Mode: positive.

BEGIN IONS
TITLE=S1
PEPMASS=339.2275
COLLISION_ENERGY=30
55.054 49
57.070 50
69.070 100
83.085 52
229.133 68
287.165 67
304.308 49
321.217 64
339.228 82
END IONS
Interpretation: Tentative composition C18H31N2O4+.
Ranked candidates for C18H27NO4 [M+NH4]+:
(4-nitrophenyl) dodecanoate, CCCCCCCCCCCC(=O)Oc1ccc([N+](=O)[O-])cc1, p=0.14
other, p=0.86
Assigned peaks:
55.054 = C4H7+
57.070 = C4H9+
69.070 = C5H9+
83.085 = C6H11+
321.217 = C18H29N2O3+ loss of H2O
339.228 = precursor
